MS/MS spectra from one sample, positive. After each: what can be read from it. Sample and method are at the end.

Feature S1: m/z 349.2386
332.2306:32 331.2281:100[C21H31O3+ (H2O lost)] 314.2289:15 313.2165:67[C21H29O2+ (2 H2O lost)] 162.1397:18 161.1349:28[C12H17+ (C9H16O4 lost)] 151.0769:16[C9H11O2+ (C12H22O2 lost)] 145.1010:15[C11H13+] 128.0623:17 105.0734:16
Assignment: C21H33O4+; most likely C21H32O4 as [M+H]+. No structure assigned. Observed at 277 s.
Candidates for C21H32O4 [M+H]+, with the chance of each: 15(R)-15-methyl Prostaglandin A2, CCCCCC(C)(O)C=CC1C=CC(=O)C1CC=CCCCC(=O)O, p=20%; Alfadolone, CC12CC(=O)C3C(CCC4CC(O)CCC43C)C1CCC2C(=O)CO, p=5%; none of these, p=75%

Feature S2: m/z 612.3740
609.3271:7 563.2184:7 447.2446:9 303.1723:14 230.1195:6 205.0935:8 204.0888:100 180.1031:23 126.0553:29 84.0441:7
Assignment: Formula candidates: C32H54NO10+, score 0.11. Observed at 279 s.

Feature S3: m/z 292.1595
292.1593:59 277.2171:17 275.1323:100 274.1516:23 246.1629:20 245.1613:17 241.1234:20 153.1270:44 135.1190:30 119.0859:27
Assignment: Mass differences fit NH3 to 275.1323. Low-mass fragments fit 135.1190 C10H15+. Observed at 251 s.

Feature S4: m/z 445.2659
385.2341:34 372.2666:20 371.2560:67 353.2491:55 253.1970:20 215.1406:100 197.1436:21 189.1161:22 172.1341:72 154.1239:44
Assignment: Unassigned. Observed at 260 s.

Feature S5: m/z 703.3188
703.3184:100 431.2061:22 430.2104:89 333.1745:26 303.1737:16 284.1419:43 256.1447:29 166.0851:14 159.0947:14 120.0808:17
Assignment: Formula candidates: C38H44FN4O8+, score 0.84. Top candidate: [M+H]+ of C38H43FN4O8. Observed at 220 s.

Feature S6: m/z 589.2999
589.3021:100[C33H41N4O6+ precursor] 587.2890:57 466.2303:15 465.2247:38 464.2203:46 463.2140:17[C28H31O6+ (C5H10N4 lost)] 462.2045:16 346.1904:21 343.1672:14 333.1850:17
Assignment: C33H41N4O6+; most likely C33H40N4O6 as [M+H]+. No structure assigned. Observed at 294 s.
Candidates for C33H40N4O6 [M+H]+, with the chance of each: CC=C1C(=Cc2[nH]c(C=C3N=C(CC4NC(=O)C(CC)=C4C)C(C)=C3CCC(=O)O)c(CCC(=O)O)c2C)NC(=O)C1C (in silico), p=11%; none of these, p=89%

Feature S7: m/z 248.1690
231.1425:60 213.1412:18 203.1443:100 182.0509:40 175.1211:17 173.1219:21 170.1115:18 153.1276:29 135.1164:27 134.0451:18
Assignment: Ion formula probably C12H26NO2S+. A better scan would help confirm this. Observed at 272 s.

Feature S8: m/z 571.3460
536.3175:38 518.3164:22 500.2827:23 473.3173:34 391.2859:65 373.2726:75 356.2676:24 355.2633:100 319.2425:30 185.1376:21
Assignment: The ion is C30H51O10+. A better scan would help confirm this. Observed at 271 s.

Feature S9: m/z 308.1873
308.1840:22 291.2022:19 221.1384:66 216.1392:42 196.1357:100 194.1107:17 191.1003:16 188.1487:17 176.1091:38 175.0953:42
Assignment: Ion formula probably C17H26NO4+. A better scan would help confirm this. Observed at 225 s.

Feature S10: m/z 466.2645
466.2646:100[C25H40NO5S+ precursor] 464.2342:51 463.2692:45 431.3054:24 208.1307:27 185.1664:38 159.0928:49 120.0852:56[C5H14NS+] 116.0671:34 86.0950:48[C5H12N+]
Assignment: Ion formula probably C25H40NO5S+. This ion alone may not settle the call. Observed at 212 s.

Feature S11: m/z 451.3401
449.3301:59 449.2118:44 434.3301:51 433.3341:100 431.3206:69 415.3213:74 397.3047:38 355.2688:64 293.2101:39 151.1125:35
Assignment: Mass differences fit 2 H2O to 415.3213, 3 H2O to 397.3047. Observed at 271 s.

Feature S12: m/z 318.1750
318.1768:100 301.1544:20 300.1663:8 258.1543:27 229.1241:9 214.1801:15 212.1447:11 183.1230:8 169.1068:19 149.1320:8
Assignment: Mass differences fit H2O to 300.1663, C2H4O2 to 258.1543. Observed at 297 s.

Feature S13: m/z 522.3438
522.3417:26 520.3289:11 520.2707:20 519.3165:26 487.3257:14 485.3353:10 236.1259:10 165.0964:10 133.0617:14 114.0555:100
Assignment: Ion formula probably C29H48NO7+. This ion alone may not settle the call. Observed at 261 s.

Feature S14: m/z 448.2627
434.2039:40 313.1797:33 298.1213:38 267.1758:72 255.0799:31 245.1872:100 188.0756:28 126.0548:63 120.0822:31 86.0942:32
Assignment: Formula candidates: C27H34N3O3+, score 0.12. Observed at 214 s.

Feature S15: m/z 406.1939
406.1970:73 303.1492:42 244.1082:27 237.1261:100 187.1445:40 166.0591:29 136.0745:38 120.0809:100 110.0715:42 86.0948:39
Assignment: No confident match or formula. Observed at 210 s.

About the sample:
Species: Mus musculus
MS platform: maXis
Method: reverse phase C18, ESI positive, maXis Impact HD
Antibiotics: none
Health: NASH, obese, no b or t cells
Treatment: high-fat diet
Time: 6 months
Strain: C57Bl/6
Extract: ethanol-water (9:1)
Material: feces
Dataset: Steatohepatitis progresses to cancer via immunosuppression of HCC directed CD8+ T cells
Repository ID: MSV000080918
